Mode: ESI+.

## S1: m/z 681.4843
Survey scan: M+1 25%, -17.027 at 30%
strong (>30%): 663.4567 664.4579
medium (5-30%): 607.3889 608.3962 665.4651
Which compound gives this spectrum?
Tentative formulas, best first: C41H65N2O6+ (100% of fragment height). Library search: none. RT 0.8 min. CE 20.

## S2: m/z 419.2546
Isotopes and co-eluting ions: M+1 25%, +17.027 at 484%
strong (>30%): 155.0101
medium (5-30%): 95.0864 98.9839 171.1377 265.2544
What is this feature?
Tentative composition C21H40O6P+. Confidence 0.64. RT 1.4 min. CE 20.
Peak formulas, by exact mass: m/z 95.0864 C7H11+ | m/z 98.9839 H4O4P+ | m/z 155.0101 C3H8O5P+ | m/z 171.1377 C10H19O2+ | m/z 265.2544 C18H33O+
Candidates for C21H39O6P [M+H]+, with the chance of each: CPA(18:1(9Z)/0:0), CCCCCCCCC=CCCCCCCCC(=O)OCC1COP(=O)(O)O1: 36% | CPA(18:1(11Z)/0:0), CCCCCCC=CCCCCCCCCCC(=O)OCC1COP(=O)(O)O1: 7% | none of these: 57%

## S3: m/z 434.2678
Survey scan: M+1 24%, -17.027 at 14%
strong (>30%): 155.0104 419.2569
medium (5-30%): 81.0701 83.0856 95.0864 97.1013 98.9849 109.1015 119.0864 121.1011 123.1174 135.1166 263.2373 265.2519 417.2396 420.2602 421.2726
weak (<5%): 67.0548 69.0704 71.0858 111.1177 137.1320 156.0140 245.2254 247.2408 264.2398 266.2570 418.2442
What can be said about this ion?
Tentative composition C21H41NO6P+. Another ion of the same compound would help confirm this. Confidence 0.89. RT 1.5 min. CE 20.
Peak formulas, by exact mass: m/z 81.0701 C6H9+ | m/z 83.0856 C6H11+ | m/z 95.0864 C7H11+ | m/z 97.1013 C7H13+ | m/z 98.9849 H4O4P+ | m/z 109.1015 C8H13+ | m/z 119.0864 C9H11+ | m/z 121.1011 C9H13+ | m/z 123.1174 C9H15+ | m/z 135.1166 C10H15+ | m/z 155.0104 C3H8O5P+ | m/z 245.2254 C18H29+ | m/z 263.2373 C18H31O+ | m/z 265.2519 C18H33O+ | m/z 417.2396 C21H38O6P+

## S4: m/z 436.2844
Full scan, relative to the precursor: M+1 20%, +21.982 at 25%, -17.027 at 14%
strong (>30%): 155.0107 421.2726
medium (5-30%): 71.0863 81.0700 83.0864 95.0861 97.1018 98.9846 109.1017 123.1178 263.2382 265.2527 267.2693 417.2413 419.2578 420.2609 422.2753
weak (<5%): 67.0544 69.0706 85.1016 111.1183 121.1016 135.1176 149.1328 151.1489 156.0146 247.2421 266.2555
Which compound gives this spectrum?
Tentative composition C21H43NO6P+. Confidence 0.89. RT 1.5 min. CE 20.
Peak formulas, by exact mass: m/z 67.0544 C5H7+ | m/z 69.0706 C5H9+ | m/z 71.0863 C5H11+ | m/z 81.0700 C6H9+ | m/z 83.0864 C6H11+ | m/z 85.1016 C6H13+ | m/z 95.0861 C7H11+ | m/z 97.1018 C7H13+ | m/z 98.9846 H4O4P+ | m/z 109.1017 C8H13+ | m/z 123.1178 C9H15+ | m/z 155.0107 C3H8O5P+ | m/z 263.2382 C18H31O+ | m/z 265.2527 C18H33O+ | m/z 267.2693 C18H35O+ | m/z 419.2578 C21H40O6P+

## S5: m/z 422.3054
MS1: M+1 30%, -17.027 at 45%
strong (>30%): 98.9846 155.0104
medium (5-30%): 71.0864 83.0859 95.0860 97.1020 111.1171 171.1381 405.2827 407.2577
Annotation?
Neutral losses: NH3 to 405.2827. Small ions: 111.1171 C8H15+, 97.1020 C7H13+, 83.0859 C6H11+, 71.0864 C5H11+. Tentative formulas, best first: C23H45NNaO2S+ (92% of fragment height). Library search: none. RT 1.5 min. CE 20.

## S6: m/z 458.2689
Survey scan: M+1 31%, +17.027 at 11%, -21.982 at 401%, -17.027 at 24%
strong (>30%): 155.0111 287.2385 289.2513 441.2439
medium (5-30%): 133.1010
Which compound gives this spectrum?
Tentative composition C21H42NNaO6P+. Another ion of the same compound would help confirm this. Confidence 0.82. RT 1.5 min. CE 20.
Peak formulas, by exact mass: m/z 133.1010 C10H13+

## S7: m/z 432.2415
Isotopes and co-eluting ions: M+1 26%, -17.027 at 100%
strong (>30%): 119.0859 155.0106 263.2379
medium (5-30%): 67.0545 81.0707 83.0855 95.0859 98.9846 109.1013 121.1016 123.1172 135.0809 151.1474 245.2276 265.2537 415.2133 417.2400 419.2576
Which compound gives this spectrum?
Neutral losses: NH3 to 415.2133. Small ions: 83.0855 C6H11+, 81.0707 C6H9+. No confident formula. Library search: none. RT 1.6 min. CE 20.

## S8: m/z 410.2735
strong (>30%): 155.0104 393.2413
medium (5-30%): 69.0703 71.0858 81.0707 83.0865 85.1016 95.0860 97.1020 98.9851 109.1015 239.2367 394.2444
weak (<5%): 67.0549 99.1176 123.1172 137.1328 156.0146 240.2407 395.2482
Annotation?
Small ions: 97.1020 C7H13+, 85.1016 C6H13+, 83.0865 C6H11+, 81.0707 C6H9+, 71.0858 C5H11+, 69.0703 C5H9+. No confident formula. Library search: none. RT 1.6 min. CE 20.

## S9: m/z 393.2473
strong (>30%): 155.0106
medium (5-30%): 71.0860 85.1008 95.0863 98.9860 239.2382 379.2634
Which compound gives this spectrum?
Small ions: 95.0863 C7H11+, 85.1008 C6H13+, 71.0860 C5H11+. No confident formula. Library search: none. RT 1.6 min. CE 20.

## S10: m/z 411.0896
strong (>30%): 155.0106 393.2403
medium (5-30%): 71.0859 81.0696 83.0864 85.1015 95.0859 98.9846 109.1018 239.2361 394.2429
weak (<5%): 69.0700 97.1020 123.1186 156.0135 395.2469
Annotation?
Small ions: 85.1015 C6H13+, 83.0864 C6H11+, 71.0859 C5H11+. No confident formula. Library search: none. The spectrum may be mixed. RT 1.6 min. CE 20.

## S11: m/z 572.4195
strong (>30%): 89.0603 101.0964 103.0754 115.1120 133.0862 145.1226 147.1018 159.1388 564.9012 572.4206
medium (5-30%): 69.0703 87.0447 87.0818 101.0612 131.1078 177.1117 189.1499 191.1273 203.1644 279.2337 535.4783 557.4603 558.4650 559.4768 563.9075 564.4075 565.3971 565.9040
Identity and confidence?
Likely multiply charged ion. Another ion of the same compound would help confirm this. Confidence 0.90. RT 1.8 min. CE 20.

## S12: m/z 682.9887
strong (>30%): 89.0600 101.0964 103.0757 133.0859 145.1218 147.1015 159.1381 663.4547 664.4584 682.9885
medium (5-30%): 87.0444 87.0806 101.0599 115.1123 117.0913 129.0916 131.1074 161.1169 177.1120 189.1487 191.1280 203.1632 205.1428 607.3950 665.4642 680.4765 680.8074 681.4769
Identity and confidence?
Small ions: 89.0600 C4H9O2+, 87.0444 C4H7O2+. No confident formula. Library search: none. The spectrum may be mixed. RT 2.0 min. CE 20.

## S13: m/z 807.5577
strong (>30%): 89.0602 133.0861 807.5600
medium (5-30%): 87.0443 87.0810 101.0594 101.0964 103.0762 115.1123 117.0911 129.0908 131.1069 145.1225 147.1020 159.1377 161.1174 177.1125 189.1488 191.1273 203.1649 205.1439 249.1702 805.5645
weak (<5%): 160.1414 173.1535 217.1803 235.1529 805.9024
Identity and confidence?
Likely multiply charged ion. Another ion of the same compound would help confirm this. Confidence 0.90. The spectrum may be mixed. RT 2.0 min. CE 20.

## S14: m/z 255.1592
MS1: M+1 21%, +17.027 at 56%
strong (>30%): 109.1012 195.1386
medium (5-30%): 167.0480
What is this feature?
Tentative composition C14H23O4+. Confidence 0.82. RT 2.1 min. CE 20.
Peak formulas, by exact mass: m/z 109.1012 C8H13+ | m/z 195.1386 C12H19O2+

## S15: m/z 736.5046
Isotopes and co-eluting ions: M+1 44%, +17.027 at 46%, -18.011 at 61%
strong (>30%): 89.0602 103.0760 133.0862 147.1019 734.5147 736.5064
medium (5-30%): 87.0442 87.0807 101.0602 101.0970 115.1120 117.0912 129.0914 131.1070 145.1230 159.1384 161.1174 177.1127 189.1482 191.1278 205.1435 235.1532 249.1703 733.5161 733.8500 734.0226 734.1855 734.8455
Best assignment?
Small ions: 89.0602 C4H9O2+, 87.0442 C4H7O2+. No confident formula. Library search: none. RT 2.1 min. CE 20.

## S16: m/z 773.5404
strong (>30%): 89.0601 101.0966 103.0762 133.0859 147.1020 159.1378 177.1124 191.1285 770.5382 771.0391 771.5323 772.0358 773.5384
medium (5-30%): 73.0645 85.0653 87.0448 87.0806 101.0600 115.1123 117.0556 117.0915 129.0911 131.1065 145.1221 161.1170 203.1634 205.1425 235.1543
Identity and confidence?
Small ions: 89.0601 C4H9O2+, 87.0448 C4H7O2+. No confident formula. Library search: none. The spectrum may be mixed. RT 2.2 min. CE 20.

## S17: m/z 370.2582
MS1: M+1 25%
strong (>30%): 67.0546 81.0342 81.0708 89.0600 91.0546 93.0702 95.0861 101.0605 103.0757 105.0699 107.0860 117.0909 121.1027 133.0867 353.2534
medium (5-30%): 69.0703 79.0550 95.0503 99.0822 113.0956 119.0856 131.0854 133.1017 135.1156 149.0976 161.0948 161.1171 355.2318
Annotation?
Tentative composition C20H36NO5+. Confidence 0.53. RT 2.2 min. CE 20.
Peak formulas, by exact mass: m/z 67.0546 C5H7+ | m/z 69.0703 C5H9+ | m/z 79.0550 C6H7+ | m/z 81.0342 C5H5O+ | m/z 81.0708 C6H9+ | m/z 91.0546 C7H7+ | m/z 93.0702 C7H9+ | m/z 95.0503 C6H7O+ | m/z 95.0861 C7H11+ | m/z 99.0822 C6H11O+ | m/z 101.0605 C5H9O2+ | m/z 103.0757 C5H11O2+ | m/z 105.0699 C8H9+ | m/z 107.0860 C8H11+ | m/z 113.0956 C7H13O+ | m/z 117.0909 C6H13O2+ | m/z 119.0856 C9H11+ | m/z 121.1027 C9H13+ | m/z 131.0854 C10H11+ | m/z 133.1017 C10H13+ | m/z 135.1156 C10H15+ | m/z 149.0976 C10H13O+ | m/z 161.0948 C11H13O+ | m/z 161.1171 C8H17O3+

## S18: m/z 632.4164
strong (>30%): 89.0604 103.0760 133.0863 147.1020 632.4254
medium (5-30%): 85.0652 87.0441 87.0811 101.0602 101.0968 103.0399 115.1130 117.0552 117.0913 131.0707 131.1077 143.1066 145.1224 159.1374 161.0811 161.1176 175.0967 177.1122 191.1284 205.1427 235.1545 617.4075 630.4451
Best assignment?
Small ions: 89.0604 C4H9O2+, 87.0441 C4H7O2+. Tentative formulas, best first: C36H58NO8+ (97% of fragment height). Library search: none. RT 2.3 min. CE 20.

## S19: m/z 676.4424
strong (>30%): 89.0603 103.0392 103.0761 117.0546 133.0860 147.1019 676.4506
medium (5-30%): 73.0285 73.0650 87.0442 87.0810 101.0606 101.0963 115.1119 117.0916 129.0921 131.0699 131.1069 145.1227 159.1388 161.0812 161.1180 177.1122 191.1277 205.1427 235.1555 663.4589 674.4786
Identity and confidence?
Small ions: 117.0546 C5H9O3+, 89.0603 C4H9O2+, 87.0442 C4H7O2+, 73.0285 C3H5O2+. Tentative formulas, best first: C38H62NO9+ (93% of fragment height). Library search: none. RT 2.3 min. CE 20.

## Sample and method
Species: Homo sapiens
MS platform: Bruker Impact II QqTOF
Clinical group: compensated NAFLD-related cirrhosis
Material: serum
Method: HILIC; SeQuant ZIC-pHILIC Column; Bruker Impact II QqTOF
Sample: chromatography: HILIC; SeQuant ZIC-pHILIC Column
Study: Cirrhosis-related metabolomics study
Repository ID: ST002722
